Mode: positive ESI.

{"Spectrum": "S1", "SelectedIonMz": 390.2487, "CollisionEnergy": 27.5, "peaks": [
  {"mz": 390.247, "rel": 100, "ion": "C19H36NO7+ (precursor)"},
  {"mz": 240.232, "rel": 87, "ion": "C15H30NO+ (loss of C4H6O6)"},
  {"mz": 224.237, "rel": 75, "ion": "C15H30N+ (loss of C4H6O7)"},
  {"mz": 81.071, "rel": 28, "ion": "C6H9+"},
  {"mz": 372.237, "rel": 23},
  {"mz": 242.248, "rel": 21, "ion": "C15H32NO+ (loss of C4H4O6)"},
  {"mz": 67.055, "rel": 21, "ion": "C5H7+"},
  {"mz": 95.086, "rel": 21, "ion": "C7H11+"},
  {"mz": 69.071, "rel": 20, "ion": "C5H9+"},
  {"mz": 55.055, "rel": 17, "ion": "C4H7+"}
]}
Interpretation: Ion formula probably C19H36NO7+.

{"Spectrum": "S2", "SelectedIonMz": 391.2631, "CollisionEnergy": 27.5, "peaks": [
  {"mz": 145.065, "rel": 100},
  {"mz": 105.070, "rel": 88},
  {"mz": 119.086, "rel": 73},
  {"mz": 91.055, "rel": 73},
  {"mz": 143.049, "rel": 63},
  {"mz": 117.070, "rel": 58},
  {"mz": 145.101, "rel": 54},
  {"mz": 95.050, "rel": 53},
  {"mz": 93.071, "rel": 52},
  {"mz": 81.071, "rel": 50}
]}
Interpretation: Tentative formulas, best first: C19H39N2O4S+ (score 0.10, explains 87%). Fragments with one fitting formula: 145.101 C11H13+, 119.086 C9H11+, 117.070 C9H9+, 105.070 C8H9+, 95.050 C6H7O+, 93.071 C7H9+, 91.055 C7H7+.

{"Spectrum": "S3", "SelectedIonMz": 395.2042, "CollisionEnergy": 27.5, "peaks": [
  {"mz": 395.204, "rel": 100, "ion": "C19H32NaO7+ (precursor)"},
  {"mz": 203.053, "rel": 5, "ion": "C6H12NaO6+ (loss of C13H20O)"},
  {"mz": 377.193, "rel": 3, "ion": "C19H30NaO6+ (loss of H2O)"},
  {"mz": 81.070, "rel": 2, "ion": "C6H9+"},
  {"mz": 69.034, "rel": 1, "ion": "C4H5O+"},
  {"mz": 69.071, "rel": 1, "ion": "C5H9+"},
  {"mz": 85.029, "rel": 1, "ion": "C4H5O2+"},
  {"mz": 105.019, "rel": 1, "ion": "C3H5O4+"},
  {"mz": 71.050, "rel": 1, "ion": "C4H7O+"},
  {"mz": 97.029, "rel": 1, "ion": "C5H5O2+"}
]}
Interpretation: Ion formula probably C19H32NaO7+.
Candidates for C19H32O7 [M+Na]+, with the chance of each: CC(C=CC1C(C)C(=O)CCC1(C)C)OC1OC(CO)C(O)C(O)C1O (9%) | CC(=O)C=CC1C(C)CC(OC2OC(CO)C(O)C(O)C2O)CC1(C)C (8%) | 9-Hydroxy-7-megastigmen-3-one glucoside, CC(C=CC1C(C)CC(=O)CC1(C)C)OC1OC(CO)C(O)C(O)C1O (6%) | none of these (77%)

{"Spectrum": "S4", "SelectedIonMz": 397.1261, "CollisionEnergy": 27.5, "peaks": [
  {"mz": 397.125, "rel": 100, "ion": "C20H22NaO7+ (precursor)"},
  {"mz": 147.044, "rel": 61, "ion": "C9H7O2+"},
  {"mz": 202.060, "rel": 45, "ion": "C10H11NaO3+•"},
  {"mz": 233.129, "rel": 15},
  {"mz": 119.049, "rel": 14, "ion": "C8H7O+"},
  {"mz": 243.047, "rel": 12, "ion": "C8H12NaO7+ (loss of C12H10)"},
  {"mz": 100.113, "rel": 9},
  {"mz": 251.140, "rel": 6},
  {"mz": 367.115, "rel": 6, "ion": "C19H20NaO6+ (loss of CH2O)"},
  {"mz": 70.066, "rel": 5}
]}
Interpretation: Ion formula probably C20H22NaO7+.

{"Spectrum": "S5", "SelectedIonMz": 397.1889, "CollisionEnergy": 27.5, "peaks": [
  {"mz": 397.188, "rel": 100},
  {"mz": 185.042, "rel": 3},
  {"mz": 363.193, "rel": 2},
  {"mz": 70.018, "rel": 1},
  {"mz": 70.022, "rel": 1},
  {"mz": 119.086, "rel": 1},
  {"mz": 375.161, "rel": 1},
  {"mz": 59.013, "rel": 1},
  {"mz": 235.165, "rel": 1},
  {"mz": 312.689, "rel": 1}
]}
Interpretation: Fragments with one fitting formula: 119.086 C9H11+, 59.013 C2H3O2+.

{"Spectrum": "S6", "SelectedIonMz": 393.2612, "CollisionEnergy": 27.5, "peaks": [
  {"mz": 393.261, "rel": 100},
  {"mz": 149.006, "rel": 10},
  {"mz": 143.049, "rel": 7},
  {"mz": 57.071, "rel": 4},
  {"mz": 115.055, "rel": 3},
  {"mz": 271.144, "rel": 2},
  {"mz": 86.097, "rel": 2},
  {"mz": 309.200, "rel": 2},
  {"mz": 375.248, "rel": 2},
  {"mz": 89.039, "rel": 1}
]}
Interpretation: Fragments with one fitting formula: 115.055 C9H7+, 89.039 C7H5+.

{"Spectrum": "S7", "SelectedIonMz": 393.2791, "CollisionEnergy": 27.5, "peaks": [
  {"mz": 105.070, "rel": 100, "ion": "C8H9+"},
  {"mz": 119.086, "rel": 98, "ion": "C9H11+"},
  {"mz": 93.071, "rel": 89, "ion": "C7H9+"},
  {"mz": 145.101, "rel": 76, "ion": "C11H13+"},
  {"mz": 81.071, "rel": 75, "ion": "C6H9+"},
  {"mz": 95.086, "rel": 74, "ion": "C7H11+"},
  {"mz": 95.050, "rel": 67, "ion": "C6H7O+"},
  {"mz": 91.055, "rel": 65, "ion": "C7H7+"},
  {"mz": 157.101, "rel": 55, "ion": "C12H13+"},
  {"mz": 133.101, "rel": 54, "ion": "C10H13+"}
]}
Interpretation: Likely formula C27H36O2 ([M+H]+, ion C27H37O2+).
Candidates for C27H36O2 [M+H]+, with the chance of each: 3-hydroxy-10'-apo-alpha-carotenal, CC(C=CC=O)=CC=CC=C(C)C=CC=C(C)C=CC1C(C)=CC(O)CC1(C)C (37%) | none of these (63%)

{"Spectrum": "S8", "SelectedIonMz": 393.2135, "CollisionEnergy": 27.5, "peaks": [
  {"mz": 120.081, "rel": 100, "ion": "C8H10N+"},
  {"mz": 72.082, "rel": 66, "ion": "C4H10N+"},
  {"mz": 118.087, "rel": 51, "ion": "C5H12NO2+"},
  {"mz": 83.061, "rel": 51, "ion": "C4H7N2+"},
  {"mz": 84.045, "rel": 37, "ion": "C4H6NO+"},
  {"mz": 230.129, "rel": 37, "ion": "C13H16N3O+ (loss of C6H13NO4)"},
  {"mz": 375.203, "rel": 34, "ion": "C19H27N4O4+ (loss of H2O)"},
  {"mz": 231.113, "rel": 33, "ion": "C13H15N2O2+ (loss of C6H14N2O3)"},
  {"mz": 186.092, "rel": 25, "ion": "C12H12NO+"},
  {"mz": 258.124, "rel": 13, "ion": "C14H16N3O2+ (loss of C5H13NO3)"}
]}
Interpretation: [M+H]+ of C19H28N4O5; probably Gln-Phe-Val, CC(C)C(NC(=O)C(Cc1ccccc1)NC(=O)C(N)CCC(N)=O)C(=O)O or a near isomer.
Candidates for C19H28N4O5 [M+H]+, with the chance of each: Gln-Phe-Val, CC(C)C(NC(=O)C(Cc1ccccc1)NC(=O)C(N)CCC(N)=O)C(=O)O (70%) | none of these (30%)

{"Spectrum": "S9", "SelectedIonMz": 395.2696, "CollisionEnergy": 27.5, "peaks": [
  {"mz": 69.071, "rel": 100, "ion": "C5H9+"},
  {"mz": 245.165, "rel": 47, "ion": "C15H21N2O+ (loss of C10H14O)"},
  {"mz": 151.112, "rel": 42, "ion": "C10H15O+"},
  {"mz": 143.049, "rel": 36, "ion": "C10H7O+"},
  {"mz": 123.117, "rel": 28, "ion": "C9H15+"},
  {"mz": 81.071, "rel": 24, "ion": "C6H9+"},
  {"mz": 395.270, "rel": 18, "ion": "C25H35N2O2+ (precursor)"},
  {"mz": 86.097, "rel": 16, "ion": "C5H12N+"},
  {"mz": 228.138, "rel": 8, "ion": "C15H18NO+ (loss of C10H17NO)"},
  {"mz": 115.055, "rel": 7, "ion": "C9H7+"}
]}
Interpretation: Likely formula C25H34N2O2 ([M+H]+, ion C25H35N2O2+).

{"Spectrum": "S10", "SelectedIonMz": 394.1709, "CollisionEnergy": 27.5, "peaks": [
  {"mz": 85.029, "rel": 100, "ion": "C4H5O2+"},
  {"mz": 127.039, "rel": 85, "ion": "C6H7O3+"},
  {"mz": 105.019, "rel": 62, "ion": "C3H5O4+"},
  {"mz": 97.029, "rel": 51, "ion": "C5H5O2+"},
  {"mz": 87.008, "rel": 47, "ion": "C3H3O3+"},
  {"mz": 145.050, "rel": 45, "ion": "C6H9O4+"},
  {"mz": 81.034, "rel": 33, "ion": "C5H5O+"},
  {"mz": 69.034, "rel": 30, "ion": "C4H5O+"},
  {"mz": 109.029, "rel": 29, "ion": "C6H5O2+"},
  {"mz": 99.044, "rel": 21, "ion": "C5H7O2+"}
]}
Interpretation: Likely formula C16H24O10 ([M+NH4]+, ion C16H28NO10+).

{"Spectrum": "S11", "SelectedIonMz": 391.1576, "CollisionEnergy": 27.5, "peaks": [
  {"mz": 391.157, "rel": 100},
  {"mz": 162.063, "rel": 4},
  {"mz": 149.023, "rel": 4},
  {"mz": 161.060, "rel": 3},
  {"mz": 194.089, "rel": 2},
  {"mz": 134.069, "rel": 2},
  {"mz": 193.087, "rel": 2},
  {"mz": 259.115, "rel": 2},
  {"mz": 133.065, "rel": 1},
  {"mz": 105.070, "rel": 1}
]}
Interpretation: Neutral losses: C5H8O4 to 259.115. Fragments with one fitting formula: 105.070 C8H9+.

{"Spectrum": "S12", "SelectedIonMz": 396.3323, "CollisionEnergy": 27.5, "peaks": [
  {"mz": 89.060, "rel": 100, "ion": "C4H9O2+"},
  {"mz": 133.086, "rel": 53, "ion": "C6H13O3+"},
  {"mz": 379.305, "rel": 43, "ion": "C20H43O6+ (loss of NH3)"},
  {"mz": 71.086, "rel": 30, "ion": "C5H11+"},
  {"mz": 57.071, "rel": 28, "ion": "C4H9+"},
  {"mz": 85.102, "rel": 24, "ion": "C6H13+"},
  {"mz": 239.149, "rel": 23, "ion": "C10H23O6+ (loss of C10H23N)"},
  {"mz": 177.112, "rel": 13, "ion": "C8H17O4+"},
  {"mz": 229.216, "rel": 10},
  {"mz": 73.066, "rel": 5, "ion": "C4H9O+"}
]}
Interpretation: [M+NH4]+ of C20H42O6; a weak lead is 2-[2-[2-[2-(2-decoxyethoxy)ethoxy]ethoxy]ethoxy]ethanol, CCCCCCCCCCOCCOCCOCCOCCOCCO or something close to it.
Candidates for C20H42O6 [M+NH4]+, with the chance of each: 2-[2-[2-[2-(2-decoxyethoxy)ethoxy]ethoxy]ethoxy]ethanol, CCCCCCCCCCOCCOCCOCCOCCOCCO (53%) | CCCCC(C)CCCCOCCOCCOCCOCCOCCO (6%) | CCCCCCC(C)CCOCCOCCOCCOCCOCCO (5%) | CC(C)CCCCCCCOCCOCCOCCOCCOCCO (4%) | CCCCCC(C)CCCOCCOCCOCCOCCOCCO (4%) | none of these (28%)

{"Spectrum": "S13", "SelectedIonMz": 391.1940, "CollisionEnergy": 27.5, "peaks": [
  {"mz": 391.194, "rel": 100, "ion": "C16H32NaO9+ (precursor)"},
  {"mz": 229.141, "rel": 6, "ion": "C10H22NaO4+ (loss of C6H10O5)"},
  {"mz": 149.023, "rel": 2, "ion": "C8H5O3+"},
  {"mz": 230.143, "rel": 1}
]}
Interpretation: Ion formula probably C16H32NaO9+.

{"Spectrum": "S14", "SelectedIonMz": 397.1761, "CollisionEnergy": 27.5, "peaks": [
  {"mz": 149.071, "rel": 100, "ion": "C8H9N2O+"},
  {"mz": 122.060, "rel": 93, "ion": "C7H8NO+"},
  {"mz": 70.066, "rel": 80, "ion": "C4H8N+"},
  {"mz": 167.082, "rel": 79, "ion": "C8H11N2O2+"},
  {"mz": 397.179, "rel": 45, "ion": "C22H25N2O5+ (precursor)"},
  {"mz": 185.092, "rel": 23, "ion": "C8H13N2O3+"},
  {"mz": 150.055, "rel": 11, "ion": "C8H8NO2+"},
  {"mz": 379.165, "rel": 9, "ion": "C22H23N2O4+ (loss of H2O)"},
  {"mz": 94.066, "rel": 8, "ion": "C6H8N+"},
  {"mz": 147.044, "rel": 8, "ion": "C9H7O2+"}
]}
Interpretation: Likely formula C22H24N2O5 ([M+H]+, ion C22H25N2O5+).

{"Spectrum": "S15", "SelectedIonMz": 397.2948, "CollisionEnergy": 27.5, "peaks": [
  {"mz": 69.071, "rel": 100, "ion": "C5H9+"},
  {"mz": 101.097, "rel": 93, "ion": "C6H13O+"},
  {"mz": 91.055, "rel": 25, "ion": "C7H7+"},
  {"mz": 347.258, "rel": 17, "ion": "C22H35O3+ (loss of CH6O2)"},
  {"mz": 81.071, "rel": 12, "ion": "C6H9+"},
  {"mz": 67.055, "rel": 10, "ion": "C5H7+"},
  {"mz": 379.285, "rel": 10, "ion": "C23H39O4+ (loss of H2O)"},
  {"mz": 95.086, "rel": 9, "ion": "C7H11+"},
  {"mz": 165.127, "rel": 8, "ion": "C11H17O+"},
  {"mz": 92.058, "rel": 8}
]}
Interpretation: Likely formula C23H40O5 ([M+H]+, ion C23H41O5+).

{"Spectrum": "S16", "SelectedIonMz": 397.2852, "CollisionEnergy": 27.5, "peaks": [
  {"mz": 69.071, "rel": 100, "ion": "C5H9+"},
  {"mz": 247.181, "rel": 48, "ion": "C15H23N2O+ (loss of C10H14O)"},
  {"mz": 151.112, "rel": 40, "ion": "C10H15O+"},
  {"mz": 145.065, "rel": 35, "ion": "C10H9O+"},
  {"mz": 123.117, "rel": 27, "ion": "C9H15+"},
  {"mz": 81.071, "rel": 26, "ion": "C6H9+"},
  {"mz": 397.285, "rel": 23, "ion": "C25H37N2O2+ (precursor)"},
  {"mz": 86.097, "rel": 19, "ion": "C5H12N+"},
  {"mz": 230.154, "rel": 11, "ion": "C15H20NO+ (loss of C10H17NO)"},
  {"mz": 109.102, "rel": 6, "ion": "C8H13+"}
]}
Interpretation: Likely formula C25H36N2O2 ([M+H]+, ion C25H37N2O2+).

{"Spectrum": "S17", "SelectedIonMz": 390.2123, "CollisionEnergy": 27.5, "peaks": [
  {"mz": 121.065, "rel": 100, "ion": "C8H9O+"},
  {"mz": 138.091, "rel": 31, "ion": "C8H12NO+"},
  {"mz": 93.071, "rel": 5, "ion": "C7H9+"},
  {"mz": 122.069, "rel": 4},
  {"mz": 137.059, "rel": 4},
  {"mz": 91.055, "rel": 4},
  {"mz": 163.038, "rel": 3},
  {"mz": 149.024, "rel": 3},
  {"mz": 103.055, "rel": 2},
  {"mz": 123.044, "rel": 2}
]}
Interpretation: Ion formula probably C18H32NO8+. The call may need more than this one scan.

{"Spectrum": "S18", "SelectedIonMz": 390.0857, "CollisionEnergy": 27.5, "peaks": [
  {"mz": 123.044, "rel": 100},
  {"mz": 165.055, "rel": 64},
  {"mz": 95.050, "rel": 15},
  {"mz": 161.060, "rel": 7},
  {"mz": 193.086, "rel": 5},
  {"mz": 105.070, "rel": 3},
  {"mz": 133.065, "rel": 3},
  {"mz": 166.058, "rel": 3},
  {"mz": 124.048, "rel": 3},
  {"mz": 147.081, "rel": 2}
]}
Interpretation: Tentative formulas, best first: C15H20NO9S+ (score 0.60, explains 83%). Assuming C15H20NO9S+: fragments: 193.086 C11H13O3+, 165.055 C9H9O3+, 161.060 C10H9O2+, 123.044 C7H7O2+, 95.050 C6H7O+.

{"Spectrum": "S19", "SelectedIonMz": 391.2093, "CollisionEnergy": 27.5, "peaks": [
  {"mz": 391.208, "rel": 100, "ion": "C20H32NaO6+ (precursor)"},
  {"mz": 149.023, "rel": 4, "ion": "C8H5O3+"},
  {"mz": 62.061, "rel": 1},
  {"mz": 317.172, "rel": 1, "ion": "C17H26NaO4+ (loss of C3H6O2)"},
  {"mz": 373.233, "rel": 1},
  {"mz": 81.070, "rel": 1, "ion": "C6H9+"},
  {"mz": 117.070, "rel": 1, "ion": "C9H9+"},
  {"mz": 236.286, "rel": 1},
  {"mz": 214.998, "rel": 1}
]}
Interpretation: Ion formula probably C20H32NaO6+.

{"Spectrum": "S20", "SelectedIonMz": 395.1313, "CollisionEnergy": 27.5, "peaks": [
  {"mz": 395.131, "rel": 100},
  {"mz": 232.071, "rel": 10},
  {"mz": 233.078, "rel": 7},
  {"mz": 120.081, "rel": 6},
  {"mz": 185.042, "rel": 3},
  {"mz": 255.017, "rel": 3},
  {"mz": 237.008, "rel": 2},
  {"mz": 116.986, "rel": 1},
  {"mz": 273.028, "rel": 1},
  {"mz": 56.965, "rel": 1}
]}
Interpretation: Neutral losses: C6H10O5 to 233.078. Fragments with one fitting formula: 120.081 C8H10N+.

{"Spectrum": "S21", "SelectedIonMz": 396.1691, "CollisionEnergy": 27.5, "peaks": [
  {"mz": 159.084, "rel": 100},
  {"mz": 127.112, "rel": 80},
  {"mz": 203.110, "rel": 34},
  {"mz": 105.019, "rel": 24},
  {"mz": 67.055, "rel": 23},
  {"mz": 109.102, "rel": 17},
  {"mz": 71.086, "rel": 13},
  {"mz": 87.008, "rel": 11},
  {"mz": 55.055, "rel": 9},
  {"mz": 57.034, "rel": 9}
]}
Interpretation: Tentative formulas, best first: C16H30NO8S+ (score 0.73, explains 64%). Assuming C16H30NO8S+: fragments: 203.110 C10H19O2S+, 159.084 C8H15OS+, 127.112 C8H15O+, 109.102 C8H13+, 105.019 C3H5O4+, 87.008 C3H3O3+, 71.086 C5H11+, 67.055 C5H7+, 57.034 C3H5O+, 55.055 C4H7+.

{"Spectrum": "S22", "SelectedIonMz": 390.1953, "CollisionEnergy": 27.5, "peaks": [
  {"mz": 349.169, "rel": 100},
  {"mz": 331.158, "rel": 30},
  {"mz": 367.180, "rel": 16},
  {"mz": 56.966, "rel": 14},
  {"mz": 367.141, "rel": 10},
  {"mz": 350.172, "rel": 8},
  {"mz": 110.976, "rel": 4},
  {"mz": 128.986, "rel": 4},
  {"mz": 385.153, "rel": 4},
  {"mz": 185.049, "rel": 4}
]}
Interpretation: Not annotated.

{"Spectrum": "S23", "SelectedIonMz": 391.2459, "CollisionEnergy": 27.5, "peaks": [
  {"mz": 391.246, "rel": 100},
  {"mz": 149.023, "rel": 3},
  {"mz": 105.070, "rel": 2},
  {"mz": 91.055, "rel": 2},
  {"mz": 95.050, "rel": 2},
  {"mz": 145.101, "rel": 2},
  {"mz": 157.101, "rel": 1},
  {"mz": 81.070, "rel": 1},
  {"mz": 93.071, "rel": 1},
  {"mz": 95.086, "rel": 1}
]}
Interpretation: Fragments with one fitting formula: 145.101 C11H13+, 105.070 C8H9+, 95.086 C7H11+, 95.050 C6H7O+, 91.055 C7H7+, 81.070 C6H9+.

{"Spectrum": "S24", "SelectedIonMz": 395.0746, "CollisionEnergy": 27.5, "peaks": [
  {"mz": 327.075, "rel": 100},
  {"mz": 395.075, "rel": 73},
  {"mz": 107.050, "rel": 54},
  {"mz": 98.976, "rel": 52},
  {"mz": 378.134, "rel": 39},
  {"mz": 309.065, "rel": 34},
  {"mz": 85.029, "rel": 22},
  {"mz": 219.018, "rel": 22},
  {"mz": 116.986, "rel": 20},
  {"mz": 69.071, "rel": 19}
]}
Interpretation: Fragments with one fitting formula: 107.050 C7H7O+, 85.029 C4H5O2+.

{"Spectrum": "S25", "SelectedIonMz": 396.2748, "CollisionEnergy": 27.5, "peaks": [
  {"mz": 396.274, "rel": 100, "ion": "C22H38NO5+ (precursor)"},
  {"mz": 180.138, "rel": 63, "ion": "C11H18NO+"},
  {"mz": 70.066, "rel": 41, "ion": "C4H8N+"},
  {"mz": 84.082, "rel": 11, "ion": "C5H10N+"},
  {"mz": 111.068, "rel": 8},
  {"mz": 152.143, "rel": 8, "ion": "C10H18N+"},
  {"mz": 254.176, "rel": 6, "ion": "C14H24NO3+ (loss of C8H14O2)"},
  {"mz": 69.071, "rel": 5, "ion": "C5H9+"},
  {"mz": 67.055, "rel": 5, "ion": "C5H7+"},
  {"mz": 93.070, "rel": 5, "ion": "C7H9+"}
]}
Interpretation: Ion formula probably C22H38NO5+.

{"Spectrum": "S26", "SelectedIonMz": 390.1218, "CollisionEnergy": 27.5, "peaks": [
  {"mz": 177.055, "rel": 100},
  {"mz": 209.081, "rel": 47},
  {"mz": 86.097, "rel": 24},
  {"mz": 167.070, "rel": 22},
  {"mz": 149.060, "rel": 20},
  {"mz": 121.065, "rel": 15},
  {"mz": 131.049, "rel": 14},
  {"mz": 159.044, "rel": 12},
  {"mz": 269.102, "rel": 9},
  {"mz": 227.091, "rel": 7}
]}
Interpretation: Tentative formulas, best first: C16H24NO8S+ (score 0.87, explains 94%). Assuming C16H24NO8S+: main product ions: 269.102 C13H17O6+, 227.091 C11H15O5+, 209.081 C11H13O4+, 177.055 C10H9O3+, 167.070 C9H11O3+, 159.044 C10H7O2+, 149.060 C9H9O2+, 131.049 C9H7O+, 121.065 C8H9O+.

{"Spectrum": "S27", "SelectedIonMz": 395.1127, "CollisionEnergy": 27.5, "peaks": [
  {"mz": 395.113, "rel": 100, "ion": "C22H19O7+ (precursor)"},
  {"mz": 320.104, "rel": 18, "ion": "C20H16O4+•"},
  {"mz": 319.096, "rel": 17},
  {"mz": 336.099, "rel": 11, "ion": "C20H16O5+•"},
  {"mz": 351.122, "rel": 11, "ion": "C21H19O5+ (loss of CO2)"},
  {"mz": 305.080, "rel": 7, "ion": "C19H13O4+ (loss of C3H6O3)"},
  {"mz": 263.071, "rel": 7, "ion": "C17H11O3+ (loss of C5H8O4)"},
  {"mz": 275.070, "rel": 6, "ion": "C18H11O3+ (loss of C4H8O4)"},
  {"mz": 247.076, "rel": 6, "ion": "C17H11O2+ (loss of C5H8O5)"},
  {"mz": 364.094, "rel": 6, "ion": "C21H16O6+•"}
]}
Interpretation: [M+H]+ of C22H18O7; a weak lead is Justicidin A, COc1cc2c(OC)c3c(c(-c4ccc5c(c4)OCO5)c2cc1OC)C(=O)OC3 or something close to it.
Candidates for C22H18O7 [M+H]+, with the chance of each: Justicidin A, COc1cc2c(OC)c3c(c(-c4ccc5c(c4)OCO5)c2cc1OC)C(=O)OC3 (22%) | Justicidin C, COc1cc2c(OC)c3c(c(-c4ccc5c(c4)OCO5)c2cc1OC)COC3=O (5%) | COc1cc2cc3c(c(-c4ccc5c(c4)OCO5)c2c(OC)c1OC)C(=O)OC3 (5%) | COc1cc2c(-c3ccc4c(c3)OCO4)c3c(cc2c(OC)c1OC)C(=O)OC3 (4%) | Chaihunaphthone, COc1cc2cc3c(c(-c4ccc5c(c4)OCO5)c2c(OC)c1OC)COC3=O (4%) | none of these (60%)

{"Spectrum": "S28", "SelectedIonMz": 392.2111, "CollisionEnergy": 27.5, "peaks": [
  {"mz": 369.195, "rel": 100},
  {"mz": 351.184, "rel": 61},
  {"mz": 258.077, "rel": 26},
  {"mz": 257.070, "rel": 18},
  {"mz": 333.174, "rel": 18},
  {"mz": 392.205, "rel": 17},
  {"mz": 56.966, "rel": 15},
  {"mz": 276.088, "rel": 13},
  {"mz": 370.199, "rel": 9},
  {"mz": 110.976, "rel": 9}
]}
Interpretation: Reads as calcium adduct ion (CaC17H37N2O3Cl+).

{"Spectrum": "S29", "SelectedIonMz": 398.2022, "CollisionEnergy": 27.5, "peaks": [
  {"mz": 85.029, "rel": 100, "ion": "C4H5O2+"},
  {"mz": 73.029, "rel": 80, "ion": "C3H5O2+"},
  {"mz": 97.029, "rel": 63, "ion": "C5H5O2+"},
  {"mz": 145.050, "rel": 59, "ion": "C6H9O4+"},
  {"mz": 133.050, "rel": 47, "ion": "C5H9O4+"},
  {"mz": 163.060, "rel": 39, "ion": "C6H11O5+"},
  {"mz": 127.039, "rel": 35, "ion": "C6H7O3+"},
  {"mz": 69.034, "rel": 34, "ion": "C4H5O+"},
  {"mz": 69.071, "rel": 33, "ion": "C5H9+"},
  {"mz": 115.039, "rel": 30, "ion": "C5H7O3+"}
]}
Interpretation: [M+NH4]+ of C16H28O10; a weak lead is C=C(C)CCOC1OC(COC2OCC(O)C(O)C2O)C(O)C(O)C1O or something close to it. Likely class: Fatty Acyls.

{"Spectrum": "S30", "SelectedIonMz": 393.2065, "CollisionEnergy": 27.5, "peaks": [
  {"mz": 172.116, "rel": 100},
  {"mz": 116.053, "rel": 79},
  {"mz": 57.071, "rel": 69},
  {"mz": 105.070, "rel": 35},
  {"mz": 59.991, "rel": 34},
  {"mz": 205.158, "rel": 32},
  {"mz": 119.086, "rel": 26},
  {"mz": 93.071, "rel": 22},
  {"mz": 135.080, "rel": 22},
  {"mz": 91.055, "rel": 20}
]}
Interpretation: Fragments with one fitting formula: 135.080 C9H11O+, 119.086 C9H11+, 105.070 C8H9+, 93.071 C7H9+, 91.055 C7H7+.

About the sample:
Organism listed for the study: Sagittaria trifolia
MS platform: Q Exactive
Title: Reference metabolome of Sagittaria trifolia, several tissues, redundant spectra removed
